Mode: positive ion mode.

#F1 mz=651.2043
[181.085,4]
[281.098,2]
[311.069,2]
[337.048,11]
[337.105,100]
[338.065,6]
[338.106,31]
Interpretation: Tentative formulas, best first: C34H35O13+ 0.33; C32H36NaO13+ 0.17. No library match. RT 113 s.

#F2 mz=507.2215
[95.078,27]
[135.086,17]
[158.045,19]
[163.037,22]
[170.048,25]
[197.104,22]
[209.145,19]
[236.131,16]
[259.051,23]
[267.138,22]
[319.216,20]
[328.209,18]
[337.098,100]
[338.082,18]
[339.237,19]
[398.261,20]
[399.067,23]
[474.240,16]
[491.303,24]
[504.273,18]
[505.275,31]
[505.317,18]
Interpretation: [M+H]+ of C27H30N4O6; probably CC(C)C(NC(=O)C(Cc1ccccc1)n1c(=O)[nH]c2ccccc2c1=O)C(=O)N1CCCC1C(=O)O or a near isomer. A better scan would help confirm this. Confidence 0.74. RT 212 s.
Structure candidates for C27H30N4O6 [M+H]+, most likely first: CC(C)C(NC(=O)C(Cc1ccccc1)n1c(=O)[nH]c2ccccc2c1=O)C(=O)N1CCCC1C(=O)O (0.74) | none of these (0.26)
Assigned peaks: 328.209 = C24H26N+ | 267.138 = C18H19O2+ | 163.037 = C4H7N2O5+ | 158.045 = C6H8NO4+

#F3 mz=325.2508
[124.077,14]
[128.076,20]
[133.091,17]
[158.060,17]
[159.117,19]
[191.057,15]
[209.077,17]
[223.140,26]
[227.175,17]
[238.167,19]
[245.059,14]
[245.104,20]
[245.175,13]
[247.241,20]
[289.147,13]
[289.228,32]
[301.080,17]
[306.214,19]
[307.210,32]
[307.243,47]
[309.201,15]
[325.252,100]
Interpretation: Neutral losses: H2O to 307.243. Small ions: 124.077 C7H10NO+. Formula: undetermined. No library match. RT 213 s.

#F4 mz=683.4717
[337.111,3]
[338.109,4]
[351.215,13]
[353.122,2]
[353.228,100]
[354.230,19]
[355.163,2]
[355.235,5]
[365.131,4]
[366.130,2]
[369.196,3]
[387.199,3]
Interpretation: Best ion formula, uncertain: C36H68NaO10+. Confidence 0.52. RT 250 s.

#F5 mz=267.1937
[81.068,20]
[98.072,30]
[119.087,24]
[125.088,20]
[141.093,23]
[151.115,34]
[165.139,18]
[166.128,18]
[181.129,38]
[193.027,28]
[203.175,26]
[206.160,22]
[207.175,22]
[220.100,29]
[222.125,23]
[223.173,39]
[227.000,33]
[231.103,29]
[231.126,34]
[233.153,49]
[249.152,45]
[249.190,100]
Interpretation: Neutral losses: C2H4O2 to 207.175. Formula: undetermined. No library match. RT 277 s.

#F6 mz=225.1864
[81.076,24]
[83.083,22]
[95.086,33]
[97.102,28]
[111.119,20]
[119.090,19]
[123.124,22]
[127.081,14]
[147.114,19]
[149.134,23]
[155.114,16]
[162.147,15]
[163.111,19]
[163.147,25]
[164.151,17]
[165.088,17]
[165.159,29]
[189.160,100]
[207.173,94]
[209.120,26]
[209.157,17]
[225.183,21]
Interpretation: Best ion formula, uncertain: C14H25O2+. Much of the strong signal is not assigned to this ion. RT 291 s.

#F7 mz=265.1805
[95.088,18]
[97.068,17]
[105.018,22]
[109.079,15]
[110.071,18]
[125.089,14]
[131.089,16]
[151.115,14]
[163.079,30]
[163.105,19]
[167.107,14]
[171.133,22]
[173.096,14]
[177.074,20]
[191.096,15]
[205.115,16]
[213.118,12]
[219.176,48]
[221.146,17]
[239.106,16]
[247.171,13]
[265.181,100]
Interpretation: Neutral losses: H2O to 247.171, CH2O2 to 219.176. Formula: undetermined. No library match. RT 296 s.

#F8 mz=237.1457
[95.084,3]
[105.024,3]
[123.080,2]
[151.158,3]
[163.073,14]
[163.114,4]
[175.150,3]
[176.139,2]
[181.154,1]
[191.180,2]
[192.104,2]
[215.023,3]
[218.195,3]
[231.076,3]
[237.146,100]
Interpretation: The ion is C12H22NaO3+. Another ion of the same compound would help confirm this. RT 310 s.

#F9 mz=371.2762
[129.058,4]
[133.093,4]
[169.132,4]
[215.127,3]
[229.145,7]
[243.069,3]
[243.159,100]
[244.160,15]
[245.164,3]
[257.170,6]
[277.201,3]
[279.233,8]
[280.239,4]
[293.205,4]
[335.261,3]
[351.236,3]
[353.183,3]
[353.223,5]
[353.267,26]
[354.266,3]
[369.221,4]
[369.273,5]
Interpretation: Tentatively the lipid MG 18:2;O (C21H38O5, [M+H]+). A better scan would help confirm this. Confidence 0.51. RT 353 s.
Assigned peaks: 353.267 = C21H37O4+ (loss of H2O) | 279.233 = C18H31O2+ (loss of C3H8O3) | 243.159 = C13H23O4+ | 229.145 = C12H21O4+

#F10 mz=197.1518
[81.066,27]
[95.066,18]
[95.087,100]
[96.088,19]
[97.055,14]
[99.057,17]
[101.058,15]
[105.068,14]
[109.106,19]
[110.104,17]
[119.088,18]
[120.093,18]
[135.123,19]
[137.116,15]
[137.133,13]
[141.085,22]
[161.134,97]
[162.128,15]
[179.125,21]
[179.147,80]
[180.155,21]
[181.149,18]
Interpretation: Small ions: 137.133 C10H17+. Formula: undetermined. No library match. RT 371 s.

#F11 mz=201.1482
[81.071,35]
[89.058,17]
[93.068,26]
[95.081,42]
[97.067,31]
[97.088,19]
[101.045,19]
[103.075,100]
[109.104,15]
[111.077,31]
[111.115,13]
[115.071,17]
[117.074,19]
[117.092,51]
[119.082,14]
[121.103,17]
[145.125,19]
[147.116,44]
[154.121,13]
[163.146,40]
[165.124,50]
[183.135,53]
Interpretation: Best ion formula, uncertain: C11H21O3+. RT 376 s.

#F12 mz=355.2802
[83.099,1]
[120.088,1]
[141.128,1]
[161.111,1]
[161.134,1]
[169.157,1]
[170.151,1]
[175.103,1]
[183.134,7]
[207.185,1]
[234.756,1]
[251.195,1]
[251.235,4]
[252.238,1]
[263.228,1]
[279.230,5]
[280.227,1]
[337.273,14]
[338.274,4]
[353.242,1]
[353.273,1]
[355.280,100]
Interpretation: Neutral losses: H2O to 337.273. Formula: undetermined. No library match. RT 397 s.

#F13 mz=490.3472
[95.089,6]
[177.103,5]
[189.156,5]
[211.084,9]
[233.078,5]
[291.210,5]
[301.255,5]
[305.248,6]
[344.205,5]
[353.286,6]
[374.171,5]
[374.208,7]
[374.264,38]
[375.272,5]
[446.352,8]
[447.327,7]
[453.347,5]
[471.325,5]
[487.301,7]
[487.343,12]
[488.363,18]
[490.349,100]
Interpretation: Best ion formula, uncertain: C27H49NNaO5+. Another ion of the same compound would help confirm this. Confidence 0.72. RT 426 s.
Assigned peaks: 490.349 = precursor | 374.264 = C21H37NNaO3+ | 353.286 = C25H37O+ | 301.255 = C21H33O+ | 233.078 = C11H14NaO4+

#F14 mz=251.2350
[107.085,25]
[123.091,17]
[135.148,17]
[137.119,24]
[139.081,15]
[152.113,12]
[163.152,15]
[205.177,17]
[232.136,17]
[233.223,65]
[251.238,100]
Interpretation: Best ion formula, uncertain: C17H31O+. Another ion of the same compound would help confirm this. RT 447 s.

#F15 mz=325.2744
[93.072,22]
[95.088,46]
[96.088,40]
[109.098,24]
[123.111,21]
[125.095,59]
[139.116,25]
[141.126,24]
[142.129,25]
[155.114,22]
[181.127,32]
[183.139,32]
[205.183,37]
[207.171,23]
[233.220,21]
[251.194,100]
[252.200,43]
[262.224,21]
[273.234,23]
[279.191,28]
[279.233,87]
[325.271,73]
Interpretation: Best ion formula, uncertain: C20H37O3+. A better scan would help confirm this. RT 453 s.

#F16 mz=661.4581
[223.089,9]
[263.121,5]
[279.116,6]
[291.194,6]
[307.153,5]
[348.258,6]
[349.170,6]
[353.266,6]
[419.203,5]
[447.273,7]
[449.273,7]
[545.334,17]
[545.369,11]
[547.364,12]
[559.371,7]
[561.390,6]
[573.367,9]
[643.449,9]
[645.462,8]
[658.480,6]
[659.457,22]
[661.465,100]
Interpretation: Neutral losses: H2O to 643.449. Formula: undetermined. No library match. RT 489 s.

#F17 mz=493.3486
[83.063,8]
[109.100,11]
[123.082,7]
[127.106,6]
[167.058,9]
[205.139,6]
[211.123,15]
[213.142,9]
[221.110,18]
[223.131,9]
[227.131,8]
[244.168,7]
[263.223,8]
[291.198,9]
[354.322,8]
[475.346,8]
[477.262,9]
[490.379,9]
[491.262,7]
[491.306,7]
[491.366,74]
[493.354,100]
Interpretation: Small ions: 123.082 C8H11O+. Formula: undetermined. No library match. RT 496 s.

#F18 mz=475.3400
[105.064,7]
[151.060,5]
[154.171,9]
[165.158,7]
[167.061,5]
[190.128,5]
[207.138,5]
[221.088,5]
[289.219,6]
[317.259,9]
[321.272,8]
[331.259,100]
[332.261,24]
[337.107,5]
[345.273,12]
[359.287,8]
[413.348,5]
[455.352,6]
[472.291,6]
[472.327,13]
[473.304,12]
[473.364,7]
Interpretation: Best ion formula, uncertain: C29H47O5+. A better scan would help confirm this. Much of the strong signal is not assigned to this ion. RT 522 s.

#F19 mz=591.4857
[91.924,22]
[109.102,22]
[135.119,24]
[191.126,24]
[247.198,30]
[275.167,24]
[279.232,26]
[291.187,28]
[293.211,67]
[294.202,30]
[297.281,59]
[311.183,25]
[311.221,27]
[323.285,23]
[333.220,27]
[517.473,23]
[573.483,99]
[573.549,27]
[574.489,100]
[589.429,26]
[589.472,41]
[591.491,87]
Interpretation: Small ions: 135.119 C10H15+, 109.102 C8H13+. Formula: undetermined. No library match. RT 547 s.

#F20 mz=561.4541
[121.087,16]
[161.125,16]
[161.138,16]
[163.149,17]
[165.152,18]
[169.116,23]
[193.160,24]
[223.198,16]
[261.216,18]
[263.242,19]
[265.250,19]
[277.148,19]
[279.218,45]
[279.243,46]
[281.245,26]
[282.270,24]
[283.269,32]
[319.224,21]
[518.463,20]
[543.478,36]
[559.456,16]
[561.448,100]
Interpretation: Small ions: 163.149 C12H19+. Formula: undetermined. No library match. RT 558 s.

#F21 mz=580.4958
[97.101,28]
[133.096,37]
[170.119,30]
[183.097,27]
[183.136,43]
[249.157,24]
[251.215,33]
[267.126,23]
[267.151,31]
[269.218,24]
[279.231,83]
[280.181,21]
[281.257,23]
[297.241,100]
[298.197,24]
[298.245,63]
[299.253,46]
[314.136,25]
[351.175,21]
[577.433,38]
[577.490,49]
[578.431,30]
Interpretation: Small ions: 170.119 C9H16NO2+, 133.096 C5H13N2O2+, 97.101 C7H13+. Formula: undetermined. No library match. RT 574 s.

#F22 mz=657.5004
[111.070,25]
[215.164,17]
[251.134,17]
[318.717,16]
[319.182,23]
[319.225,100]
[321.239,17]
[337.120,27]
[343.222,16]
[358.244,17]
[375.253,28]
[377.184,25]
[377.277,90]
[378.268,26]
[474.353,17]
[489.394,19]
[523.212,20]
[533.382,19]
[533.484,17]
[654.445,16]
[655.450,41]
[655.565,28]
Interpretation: Best ion formula, uncertain: C39H70NaO6+. Another ion of the same compound would help confirm this. RT 585 s.

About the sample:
Organism or sample type: Homo sapiens
Instrument: maXis
Preparation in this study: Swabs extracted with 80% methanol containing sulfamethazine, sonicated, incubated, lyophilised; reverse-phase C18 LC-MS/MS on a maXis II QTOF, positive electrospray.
This injection: clinical group: deceased; treatment: decomposition of donor body outdoors; material: skin swab; method: reverse phase C18, positive ESI, maXis II; extract: 80% methanol
Dataset: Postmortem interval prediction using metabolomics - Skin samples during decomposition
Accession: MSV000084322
